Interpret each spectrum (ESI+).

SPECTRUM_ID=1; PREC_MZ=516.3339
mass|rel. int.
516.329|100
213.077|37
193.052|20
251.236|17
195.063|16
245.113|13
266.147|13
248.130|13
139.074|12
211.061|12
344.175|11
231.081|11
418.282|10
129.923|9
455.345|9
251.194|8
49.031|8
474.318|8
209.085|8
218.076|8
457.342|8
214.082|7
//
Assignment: Likely formula C28H47NO6 ([M+Na]+, ion C28H47NNaO6+). This scan alone may not settle the call. Retention time: 9.4 min.
Assigned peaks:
  211.061 C10H11O5+
  213.077 C10H13O5+
  231.081 C17H11O+
  245.113 C13H18NaO3+
  248.130 C14H18NO3+
  474.318 C26H45NNaO5+ (loss of C2H2O)
  516.329 C28H47NNaO6+ (precursor)

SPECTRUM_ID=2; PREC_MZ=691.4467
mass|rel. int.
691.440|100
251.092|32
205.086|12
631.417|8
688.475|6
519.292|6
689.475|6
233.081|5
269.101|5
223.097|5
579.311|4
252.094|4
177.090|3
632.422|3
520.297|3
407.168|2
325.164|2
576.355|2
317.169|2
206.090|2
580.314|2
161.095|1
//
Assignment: Ion formula probably C37H64NaO10+. Retention time: 10.8 min.
Assigned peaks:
  205.086 C12H13O3+
  317.169 C17H26NaO4+
  407.168 C19H28NaO8+
  519.292 C27H44NaO8+
  579.311 C29H48NaO10+
  631.417 C35H60NaO8+ (loss of C2H4O2)
  691.440 C37H64NaO10+ (precursor)

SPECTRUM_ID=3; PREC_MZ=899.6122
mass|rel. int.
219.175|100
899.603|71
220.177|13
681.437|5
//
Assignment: Ion formula probably C56H83O9+. Retention time: 10.8 min.
Assigned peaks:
  219.175 C15H23O+
  681.437 C41H61O8+
  899.603 C56H83O9+ (precursor)
Structure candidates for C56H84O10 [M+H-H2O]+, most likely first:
  CC(C)(C)c1cc(CCC(=O)OCC(CO)(COC(=O)CCc2cc(C(C)(C)C)c(O)c(C(C)(C)C)c2)COC(=O)CCc2cc(C(C)(C)C)c(O)c(C(C)(C)C)c2)cc(C(C)(C)C)c1O (0.32)
  not listed (0.68)

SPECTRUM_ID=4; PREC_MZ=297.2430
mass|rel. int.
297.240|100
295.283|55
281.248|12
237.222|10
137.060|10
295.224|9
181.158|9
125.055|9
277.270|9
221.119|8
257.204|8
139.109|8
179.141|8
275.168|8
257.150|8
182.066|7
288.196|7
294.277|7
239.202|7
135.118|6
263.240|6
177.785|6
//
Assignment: Ion formula probably C18H33O3+. This scan alone may not settle the call. Retention time: 8.3 min.

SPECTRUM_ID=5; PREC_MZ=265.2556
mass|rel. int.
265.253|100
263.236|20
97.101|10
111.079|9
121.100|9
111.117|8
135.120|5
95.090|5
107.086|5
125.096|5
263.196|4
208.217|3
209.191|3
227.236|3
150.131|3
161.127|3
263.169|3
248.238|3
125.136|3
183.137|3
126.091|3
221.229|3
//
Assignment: Ion formula probably C18H33O+. Retention time: 9.7 min.

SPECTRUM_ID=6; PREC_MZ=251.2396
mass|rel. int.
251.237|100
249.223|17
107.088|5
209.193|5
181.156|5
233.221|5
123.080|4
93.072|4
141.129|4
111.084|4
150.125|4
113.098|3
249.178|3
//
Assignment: Ion formula probably C17H31O+. This scan alone may not settle the call. Retention time: 9.7 min.

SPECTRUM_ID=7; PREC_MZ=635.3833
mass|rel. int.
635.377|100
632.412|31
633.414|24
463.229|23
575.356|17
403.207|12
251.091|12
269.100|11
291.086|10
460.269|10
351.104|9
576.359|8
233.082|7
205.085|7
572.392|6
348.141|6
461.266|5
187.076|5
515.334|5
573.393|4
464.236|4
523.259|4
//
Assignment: Likely formula C33H56O10 ([M+Na]+, ion C33H56NaO10+). Retention time: 9.7 min.
Assigned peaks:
  187.076 C12H11O2+
  233.082 C13H13O4+
  351.104 C15H20NaO8+
  403.207 C21H32NaO6+
  463.229 C23H36NaO8+
  575.356 C31H52NaO8+ (loss of C2H4O2)
  635.377 C33H56NaO10+ (precursor)

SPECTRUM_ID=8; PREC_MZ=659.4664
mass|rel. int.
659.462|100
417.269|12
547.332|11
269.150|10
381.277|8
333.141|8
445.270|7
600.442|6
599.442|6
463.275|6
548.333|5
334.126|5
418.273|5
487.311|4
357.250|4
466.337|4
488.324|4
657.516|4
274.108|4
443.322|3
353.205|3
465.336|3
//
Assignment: Likely formula C36H64N2O7 ([M+Na]+, ion C36H64N2NaO7+). Retention time: 10.4 min.
Assigned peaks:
  445.270 C23H38N2NaO5+
  487.311 C26H44N2NaO5+
  547.332 C28H48N2NaO7+
  659.462 C36H64N2NaO7+ (precursor)

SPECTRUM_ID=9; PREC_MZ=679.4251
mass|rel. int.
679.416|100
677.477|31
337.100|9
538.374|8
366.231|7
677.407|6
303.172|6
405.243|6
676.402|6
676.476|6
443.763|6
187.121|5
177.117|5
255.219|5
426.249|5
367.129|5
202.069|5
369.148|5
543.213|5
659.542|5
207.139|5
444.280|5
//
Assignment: Likely formula C39H60O8 ([M+Na]+, ion C39H60NaO8+). This ion alone may not settle the call. Retention time: 9.1 min.
Assigned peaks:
  207.139 C13H19O2+
  679.416 C39H60NaO8+ (precursor)

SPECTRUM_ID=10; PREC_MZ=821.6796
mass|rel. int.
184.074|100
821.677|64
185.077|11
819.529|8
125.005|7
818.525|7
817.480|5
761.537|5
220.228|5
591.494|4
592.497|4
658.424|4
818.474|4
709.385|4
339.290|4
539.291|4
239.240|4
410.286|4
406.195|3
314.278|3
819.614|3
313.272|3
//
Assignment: Ion formula probably C45H94N2O8P+. This scan alone may not settle the call. Retention time: 10.6 min.

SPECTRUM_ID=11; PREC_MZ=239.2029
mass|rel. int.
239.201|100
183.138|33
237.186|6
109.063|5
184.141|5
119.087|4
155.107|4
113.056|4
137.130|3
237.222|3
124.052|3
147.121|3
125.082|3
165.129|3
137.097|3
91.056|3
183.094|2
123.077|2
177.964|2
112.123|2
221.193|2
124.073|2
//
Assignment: Ion formula probably C15H27O2+. Retention time: 8.4 min.
Assigned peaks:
  91.056 C7H7+
  109.063 C7H9O+
  119.087 C9H11+
  137.097 C9H13O+
  155.107 C9H15O2+ (loss of C6H12)
  165.129 C11H17O+ (loss of C4H10O)
  183.138 C11H19O2+ (loss of C4H8)
  239.201 C15H27O2+ (precursor)

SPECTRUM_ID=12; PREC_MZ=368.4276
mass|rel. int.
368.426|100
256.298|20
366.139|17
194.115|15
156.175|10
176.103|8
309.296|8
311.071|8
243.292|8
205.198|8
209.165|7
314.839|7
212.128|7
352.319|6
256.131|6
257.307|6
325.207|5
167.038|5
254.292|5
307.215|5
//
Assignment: Tentatively methyltrioctylammonium, CCCCCCCC[N+](C)(CCCCCCCC)CCCCCCCC (C25H54N, [M]+). Retention time: 8.8 min.

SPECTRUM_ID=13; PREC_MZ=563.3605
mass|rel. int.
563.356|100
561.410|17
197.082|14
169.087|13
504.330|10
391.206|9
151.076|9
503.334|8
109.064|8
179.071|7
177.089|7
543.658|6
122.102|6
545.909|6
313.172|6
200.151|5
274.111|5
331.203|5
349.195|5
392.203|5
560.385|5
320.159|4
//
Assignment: Ion formula probably C30H52NaO8+. This scan alone may not settle the call. Retention time: 10.2 min.
Assigned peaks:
  151.076 C9H11O2+
  169.087 C9H13O3+
  177.089 C9H14NaO2+
  179.071 C10H11O3+
  197.082 C10H13O4+
  349.195 C18H30NaO5+
  391.206 C20H32NaO6+
  503.334 C28H48NaO6+ (loss of C2H4O2)
  563.356 C30H52NaO8+ (precursor)

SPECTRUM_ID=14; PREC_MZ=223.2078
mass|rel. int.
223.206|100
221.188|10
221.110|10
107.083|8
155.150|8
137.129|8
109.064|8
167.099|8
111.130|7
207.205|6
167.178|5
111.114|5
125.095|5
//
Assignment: Ion formula probably C15H27O+. This scan alone may not settle the call. Retention time: 9.1 min.

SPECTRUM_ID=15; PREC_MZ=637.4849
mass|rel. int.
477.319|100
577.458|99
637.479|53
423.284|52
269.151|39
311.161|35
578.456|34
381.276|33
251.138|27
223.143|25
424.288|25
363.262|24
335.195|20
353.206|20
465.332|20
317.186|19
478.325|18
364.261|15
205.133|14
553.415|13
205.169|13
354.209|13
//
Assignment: Likely formula C36H64N2O7 ([M+H]+, ion C36H65N2O7+). This ion alone may not settle the call. Retention time: 10.4 min.
Assigned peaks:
  205.133 C12H17N2O+
  205.169 C13H21N2+
  223.143 C12H19N2O2+
  251.138 C13H19N2O3+
  317.186 C18H25N2O3+
  335.195 C18H27N2O4+
  353.206 C18H29N2O5+
  363.262 C21H35N2O3+
  381.276 C21H37N2O4+
  423.284 C23H39N2O5+
  465.332 C26H45N2O5+
  477.319 C28H45O6+
  577.458 C34H61N2O5+ (loss of C2H4O2)
  637.479 C36H65N2O7+ (precursor)

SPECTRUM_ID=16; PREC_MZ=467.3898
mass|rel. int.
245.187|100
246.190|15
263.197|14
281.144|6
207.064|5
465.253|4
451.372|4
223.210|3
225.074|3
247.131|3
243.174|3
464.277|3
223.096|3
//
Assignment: Ion formula probably C30H52NaO2+. This scan alone may not settle the call. Retention time: 8.4 min.
Assigned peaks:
  245.187 C15H26NaO+
  263.197 C15H28NaO2+

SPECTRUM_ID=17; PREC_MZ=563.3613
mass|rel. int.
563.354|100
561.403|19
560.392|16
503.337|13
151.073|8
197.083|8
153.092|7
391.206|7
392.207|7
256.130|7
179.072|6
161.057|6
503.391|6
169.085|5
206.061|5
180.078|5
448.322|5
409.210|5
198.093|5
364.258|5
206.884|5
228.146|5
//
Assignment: Ion formula probably C30H52NaO8+. This scan alone may not settle the call. Retention time: 10.2 min.
Assigned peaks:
  151.073 C7H12NaO2+
  153.092 C9H13O2+
  161.057 C8H10NaO2+
  179.072 C10H11O3+
  197.083 C10H13O4+
  391.206 C20H32NaO6+
  563.354 C30H52NaO8+ (precursor)

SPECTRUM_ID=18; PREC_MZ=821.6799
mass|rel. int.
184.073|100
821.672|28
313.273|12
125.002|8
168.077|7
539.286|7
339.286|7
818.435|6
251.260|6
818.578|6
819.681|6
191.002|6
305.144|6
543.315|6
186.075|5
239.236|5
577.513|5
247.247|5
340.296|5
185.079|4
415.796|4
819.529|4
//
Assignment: A weak lead: PC 37:0, C45H90NO8P, [M+NH4]+. This scan alone may not settle the call. Retention time: 8.5 min.
Assigned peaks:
  168.077 C5H15NO3P+
  184.073 C5H15NO4P+
  239.236 C16H31O+
  339.286 C21H39O3+
  821.672 C45H94N2O8P+ (precursor)

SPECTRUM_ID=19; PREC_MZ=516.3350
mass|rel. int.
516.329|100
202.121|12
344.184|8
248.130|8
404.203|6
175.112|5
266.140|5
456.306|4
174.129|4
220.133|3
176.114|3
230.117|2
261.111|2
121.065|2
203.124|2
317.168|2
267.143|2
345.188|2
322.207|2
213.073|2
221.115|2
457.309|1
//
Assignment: Likely formula C28H47NO6 ([M+Na]+, ion C28H47NNaO6+). Retention time: 9.5 min.
Assigned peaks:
  121.065 C8H9O+
  174.129 C12H16N+
  175.112 C12H15O+
  213.073 C8H14NaO5+
  248.130 C14H18NO3+
  344.184 C18H27NNaO4+
  404.203 C20H31NNaO6+
  456.306 C26H43NNaO4+ (loss of C2H4O2)
  516.329 C28H47NNaO6+ (precursor)

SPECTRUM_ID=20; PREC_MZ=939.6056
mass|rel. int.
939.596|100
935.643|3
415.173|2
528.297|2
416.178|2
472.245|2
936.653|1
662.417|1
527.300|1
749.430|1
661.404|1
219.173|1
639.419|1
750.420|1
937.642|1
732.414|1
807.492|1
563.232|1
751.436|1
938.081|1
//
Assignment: Ion formula probably C56H84NaO10+. This ion alone may not settle the call. Retention time: 10.8 min.

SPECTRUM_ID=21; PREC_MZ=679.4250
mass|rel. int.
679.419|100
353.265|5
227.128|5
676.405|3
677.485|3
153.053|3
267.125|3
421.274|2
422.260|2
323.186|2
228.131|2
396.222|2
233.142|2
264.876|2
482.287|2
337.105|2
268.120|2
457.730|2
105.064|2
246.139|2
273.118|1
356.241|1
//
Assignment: Likely formula C39H60O8 ([M+Na]+, ion C39H60NaO8+). This ion alone may not settle the call. Retention time: 9.2 min.
Assigned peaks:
  267.125 C14H19O5+
  679.419 C39H60NaO8+ (precursor)

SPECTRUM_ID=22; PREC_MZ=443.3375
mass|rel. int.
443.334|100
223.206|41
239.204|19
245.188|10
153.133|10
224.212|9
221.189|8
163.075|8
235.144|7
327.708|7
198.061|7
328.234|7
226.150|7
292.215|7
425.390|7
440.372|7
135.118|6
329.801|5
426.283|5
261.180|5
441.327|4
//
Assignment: Ion formula probably C23H48NaO6+. This ion alone may not settle the call. Retention time: 8.5 min.

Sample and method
Organism: Cyanobacteria
MS platform: maXis
Preparation in this study: Crude extracts of field-collected cyanobacteria analysed by LC-MS/MS on a Bruker maXis instrument.
This injection: material: field-collected marine cyanobacteria crude extract; method: maXis LC-MS/MS
Project: Marine Cyanobacteria of Panamanian and Red Sea Origin
Keywords: cyanobacteria
